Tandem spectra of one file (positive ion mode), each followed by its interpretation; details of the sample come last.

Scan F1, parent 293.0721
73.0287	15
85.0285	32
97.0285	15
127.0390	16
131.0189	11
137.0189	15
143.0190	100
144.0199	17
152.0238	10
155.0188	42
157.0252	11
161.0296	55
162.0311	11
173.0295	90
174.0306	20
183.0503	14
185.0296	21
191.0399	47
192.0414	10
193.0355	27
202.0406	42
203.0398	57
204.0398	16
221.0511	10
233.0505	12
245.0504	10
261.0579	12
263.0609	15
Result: Precursor loses CH2O to 263.0609, C2H4O2 to 233.0505, C5H8O4 to 161.0296, C6H10O5 to 131.0189. Low-mass fragments fit 85.0285 C4H5O2+, 73.0287 C3H5O2+. Retention time: 18 s.

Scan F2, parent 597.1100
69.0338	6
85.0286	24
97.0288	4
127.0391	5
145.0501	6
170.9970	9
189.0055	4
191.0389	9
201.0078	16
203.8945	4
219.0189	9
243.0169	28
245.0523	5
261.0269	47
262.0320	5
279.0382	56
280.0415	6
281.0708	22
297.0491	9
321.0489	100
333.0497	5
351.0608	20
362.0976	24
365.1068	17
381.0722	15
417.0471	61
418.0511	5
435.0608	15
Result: Precursor loses C6H12O6 to 417.0471. Low-mass fragments fit 85.0286 C4H5O2+, 69.0338 C4H5O+. Retention time: 19 s.

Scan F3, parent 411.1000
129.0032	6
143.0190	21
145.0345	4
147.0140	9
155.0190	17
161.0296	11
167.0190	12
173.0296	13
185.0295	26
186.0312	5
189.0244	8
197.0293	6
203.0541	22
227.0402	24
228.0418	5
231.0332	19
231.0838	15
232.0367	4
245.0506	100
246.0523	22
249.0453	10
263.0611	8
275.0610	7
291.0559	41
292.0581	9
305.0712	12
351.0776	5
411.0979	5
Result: Candidate ion formulas, none certain: C12H19N4O12+, score 0.15. Retention time: 16 s.

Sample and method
Species: Homo sapiens
Instrument: Q Exactive
Study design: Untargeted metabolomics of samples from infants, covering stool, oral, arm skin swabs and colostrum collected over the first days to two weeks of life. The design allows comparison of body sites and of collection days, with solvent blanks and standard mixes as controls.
Extract: ethanol-water (9:1)
Material: oral cavity swab
Method: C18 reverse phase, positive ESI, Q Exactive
Time: day 1
MassIVE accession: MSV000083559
